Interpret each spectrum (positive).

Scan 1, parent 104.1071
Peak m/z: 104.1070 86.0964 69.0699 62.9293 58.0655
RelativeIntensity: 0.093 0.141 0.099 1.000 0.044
Composition C5H14NO+; not identified further. Some main peaks are unassigned, so the spectrum may be mixed. Observed at 341 s. CE 57.

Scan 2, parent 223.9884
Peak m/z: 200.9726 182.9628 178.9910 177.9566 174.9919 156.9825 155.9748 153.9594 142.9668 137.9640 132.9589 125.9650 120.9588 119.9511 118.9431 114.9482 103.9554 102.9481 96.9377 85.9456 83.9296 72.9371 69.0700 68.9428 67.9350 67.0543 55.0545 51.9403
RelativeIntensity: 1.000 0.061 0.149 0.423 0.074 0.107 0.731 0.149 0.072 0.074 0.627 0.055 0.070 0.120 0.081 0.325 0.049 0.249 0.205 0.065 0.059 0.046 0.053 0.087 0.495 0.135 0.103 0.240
Likely inorganic or metal-containing ion. Observed at 191 s. CE 57.

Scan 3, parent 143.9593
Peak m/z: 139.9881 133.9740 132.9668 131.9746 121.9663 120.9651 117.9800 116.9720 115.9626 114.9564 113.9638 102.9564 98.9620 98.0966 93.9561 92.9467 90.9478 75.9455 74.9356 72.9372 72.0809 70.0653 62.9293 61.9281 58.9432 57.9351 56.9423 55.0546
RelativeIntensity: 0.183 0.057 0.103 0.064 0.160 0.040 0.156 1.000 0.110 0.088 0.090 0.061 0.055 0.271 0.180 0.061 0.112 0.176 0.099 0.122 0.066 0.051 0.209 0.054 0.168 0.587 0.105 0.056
Likely inorganic or metal-containing ion. Observed at 276 s. CE 57.

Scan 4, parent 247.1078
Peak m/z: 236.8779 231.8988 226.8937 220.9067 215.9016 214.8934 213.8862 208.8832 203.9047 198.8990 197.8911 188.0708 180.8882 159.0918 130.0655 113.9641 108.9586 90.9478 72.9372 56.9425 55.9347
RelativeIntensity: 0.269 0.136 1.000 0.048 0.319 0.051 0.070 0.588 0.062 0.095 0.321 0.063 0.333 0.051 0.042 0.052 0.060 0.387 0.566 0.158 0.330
Likely inorganic or metal-containing ion. The spectrum may be mixed. Observed at 157 s. CE 57.

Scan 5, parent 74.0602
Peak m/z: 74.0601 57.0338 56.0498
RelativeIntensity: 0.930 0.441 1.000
Likely formula C3H7NO ([M+H]+, ion C3H8NO+). The spectrum may be mixed. Observed at 347 s. CE 57.
Annotated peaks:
  m/z 56.0498 C3H6N+ loss of H2O
  m/z 57.0338 C3H5O+ loss of NH3
  m/z 74.0601 C3H8NO+ precursor
Chance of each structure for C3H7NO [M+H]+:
  Aminoacetone, CC(=O)CN 22%
  Propanamide, CCC(N)=O 9%
  2-aminoprop-2-en-1-ol, C=C(N)CO 3%
  none of these 66%

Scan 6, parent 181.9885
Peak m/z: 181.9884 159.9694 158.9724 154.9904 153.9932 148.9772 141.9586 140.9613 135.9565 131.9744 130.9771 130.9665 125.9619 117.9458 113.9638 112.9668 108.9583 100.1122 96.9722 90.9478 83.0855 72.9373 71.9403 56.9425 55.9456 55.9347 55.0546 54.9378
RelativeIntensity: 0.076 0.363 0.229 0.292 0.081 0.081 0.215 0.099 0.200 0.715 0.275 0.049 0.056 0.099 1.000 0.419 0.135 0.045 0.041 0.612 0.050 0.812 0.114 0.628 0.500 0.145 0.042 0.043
Likely inorganic or metal-containing ion. Observed at 265 s. CE 57.

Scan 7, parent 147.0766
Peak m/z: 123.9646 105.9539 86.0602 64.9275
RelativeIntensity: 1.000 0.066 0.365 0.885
Composition C5H11N2O3+; not identified further. A better scan would help confirm this. Some main peaks are unassigned, so the spectrum may be mixed. The spectrum may be mixed. Observed at 251 s. CE 57.

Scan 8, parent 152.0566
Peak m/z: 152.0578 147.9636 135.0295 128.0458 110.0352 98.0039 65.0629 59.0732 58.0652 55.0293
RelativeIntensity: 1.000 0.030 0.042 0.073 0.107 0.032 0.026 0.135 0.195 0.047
Composition C5H6N5O+; not identified further. Observed at 387 s. CE 57.

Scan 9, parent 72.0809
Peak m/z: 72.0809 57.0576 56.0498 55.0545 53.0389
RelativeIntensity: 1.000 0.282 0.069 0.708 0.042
Likely formula C4H9N ([M+H]+, ion C4H10N+). Observed at 372 s. CE 57.
Annotated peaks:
  m/z 55.0545 C4H7+ loss of NH3
  m/z 56.0498 C3H6N+ loss of CH4
  m/z 72.0809 C4H10N+ precursor
Chance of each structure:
  Pyrrolidine, C1CCNC1 as [M+H]+ 42%
  1-amino-2-methylpropan-2-ol, CC(C)(O)CN as [M+H-H2O]+ 5%
  none of these 53%

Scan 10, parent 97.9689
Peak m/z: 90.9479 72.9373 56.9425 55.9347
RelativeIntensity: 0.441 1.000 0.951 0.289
Likely inorganic or metal-containing ion. Observed at 231 s. CE 57.

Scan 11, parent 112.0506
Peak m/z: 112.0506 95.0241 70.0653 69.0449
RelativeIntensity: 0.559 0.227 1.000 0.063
Likely formula C4H5N3O ([M+H]+, ion C4H6N3O+). Some main peaks are unassigned, so the spectrum may be mixed. The spectrum may be mixed. Observed at 344 s. CE 57.

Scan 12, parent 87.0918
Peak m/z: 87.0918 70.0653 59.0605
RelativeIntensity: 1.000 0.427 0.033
Likely formula C4H10N2 ([M+H]+, ion C4H11N2+). Observed at 252 s. CE 57.
Annotated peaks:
  m/z 59.0605 C2H7N2+ loss of C2H4
  m/z 70.0653 C4H8N+ loss of NH3
  m/z 87.0918 C4H11N2+ precursor

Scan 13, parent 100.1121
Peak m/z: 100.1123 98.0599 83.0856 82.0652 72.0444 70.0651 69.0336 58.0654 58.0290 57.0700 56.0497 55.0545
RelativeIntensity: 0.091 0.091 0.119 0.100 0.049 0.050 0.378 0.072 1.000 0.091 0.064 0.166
Composition C6H14N+; not identified further. The spectrum may be mixed. Observed at 392 s. CE 57.

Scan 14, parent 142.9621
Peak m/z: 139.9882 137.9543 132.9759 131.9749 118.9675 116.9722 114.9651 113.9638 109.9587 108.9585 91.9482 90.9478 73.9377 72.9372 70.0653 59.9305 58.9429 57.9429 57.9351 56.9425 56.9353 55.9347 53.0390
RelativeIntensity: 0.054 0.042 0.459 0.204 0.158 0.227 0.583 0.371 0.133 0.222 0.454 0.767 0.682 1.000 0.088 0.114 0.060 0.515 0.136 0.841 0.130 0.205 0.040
Likely inorganic or metal-containing ion. The spectrum may be mixed. Observed at 270 s. CE 57.

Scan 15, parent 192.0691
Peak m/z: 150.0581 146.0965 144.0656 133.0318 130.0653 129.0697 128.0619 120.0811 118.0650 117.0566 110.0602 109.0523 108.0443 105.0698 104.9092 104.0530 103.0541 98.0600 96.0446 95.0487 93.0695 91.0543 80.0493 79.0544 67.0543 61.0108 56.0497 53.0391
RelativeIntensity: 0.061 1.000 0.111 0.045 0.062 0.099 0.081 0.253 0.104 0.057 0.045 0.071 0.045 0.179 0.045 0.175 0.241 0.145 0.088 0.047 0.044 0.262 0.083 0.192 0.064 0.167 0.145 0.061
Best ion formula, uncertain: C7H14NO3S+. This spectrum alone may not be enough to confirm it. The spectrum may be mixed. Observed at 183 s. CE 57.

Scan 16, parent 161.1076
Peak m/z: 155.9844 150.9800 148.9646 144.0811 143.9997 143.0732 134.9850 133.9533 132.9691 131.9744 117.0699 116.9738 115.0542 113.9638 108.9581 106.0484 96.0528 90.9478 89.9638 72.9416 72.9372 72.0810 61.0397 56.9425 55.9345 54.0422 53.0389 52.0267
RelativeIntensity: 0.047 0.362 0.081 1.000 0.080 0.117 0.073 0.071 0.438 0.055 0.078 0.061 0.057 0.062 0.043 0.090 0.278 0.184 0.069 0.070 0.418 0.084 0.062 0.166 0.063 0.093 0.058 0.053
Likely formula C10H12N2 ([M+H]+, ion C10H13N2+). Some main peaks are unassigned, so the spectrum may be mixed. The spectrum may be mixed. Observed at 293 s. CE 57.

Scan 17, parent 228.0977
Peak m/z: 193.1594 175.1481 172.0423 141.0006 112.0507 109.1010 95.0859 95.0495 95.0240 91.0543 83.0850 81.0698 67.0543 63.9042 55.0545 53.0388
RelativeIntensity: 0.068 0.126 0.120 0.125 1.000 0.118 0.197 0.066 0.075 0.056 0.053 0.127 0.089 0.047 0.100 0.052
[M+H]+ of C9H13N3O4; a weak lead is Deoxycytidine, N=c1ccn(C2CC(O)C(CO)O2)c(O)n1 or something close to it. The spectrum may be mixed. Observed at 353 s. CE 57.
Annotated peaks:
  m/z 53.0388 C4H5+
  m/z 55.0545 C4H7+
  m/z 67.0543 C5H7+
  m/z 81.0698 C6H9+
  m/z 83.0850 C6H11+
  m/z 91.0543 C7H7+
  m/z 95.0240 C4H3N2O+
  m/z 95.0495 C6H7O+
  m/z 95.0859 C7H11+
  m/z 109.1010 C8H13+
  m/z 112.0507 C4H6N3O+
Chance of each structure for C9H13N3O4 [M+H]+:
  Deoxycytidine, N=c1ccn(C2CC(O)C(CO)O2)c(O)n1 34%
  CC1OC(n2ccc(N)nc2=O)C(O)C1O 4%
  Pentopyranine-C, N=c1ccn(C2OCC(O)CC2O)c(O)n1 3%
  none of these 59%

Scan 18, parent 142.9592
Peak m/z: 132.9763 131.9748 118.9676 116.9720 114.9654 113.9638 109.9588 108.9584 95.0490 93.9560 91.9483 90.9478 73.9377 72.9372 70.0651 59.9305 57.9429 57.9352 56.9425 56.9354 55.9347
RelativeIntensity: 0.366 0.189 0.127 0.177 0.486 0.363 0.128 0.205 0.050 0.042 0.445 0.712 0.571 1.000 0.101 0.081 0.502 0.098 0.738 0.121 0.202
Likely inorganic or metal-containing ion. The spectrum may be mixed. Observed at 270 s. CE 57.

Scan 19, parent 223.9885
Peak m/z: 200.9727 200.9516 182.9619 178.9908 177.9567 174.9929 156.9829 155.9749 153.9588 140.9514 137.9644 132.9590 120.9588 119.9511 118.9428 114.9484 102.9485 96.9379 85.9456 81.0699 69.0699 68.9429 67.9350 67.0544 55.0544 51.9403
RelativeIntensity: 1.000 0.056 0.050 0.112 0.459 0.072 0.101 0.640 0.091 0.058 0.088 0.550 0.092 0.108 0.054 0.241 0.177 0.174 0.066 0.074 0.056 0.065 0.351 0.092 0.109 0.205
Likely inorganic or metal-containing ion. Observed at 234 s. CE 57.

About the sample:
Species named by the depositors: Eggerthella lenta
Instrument: Thermo Q Exactive HF hybrid Orbitrap
Sample: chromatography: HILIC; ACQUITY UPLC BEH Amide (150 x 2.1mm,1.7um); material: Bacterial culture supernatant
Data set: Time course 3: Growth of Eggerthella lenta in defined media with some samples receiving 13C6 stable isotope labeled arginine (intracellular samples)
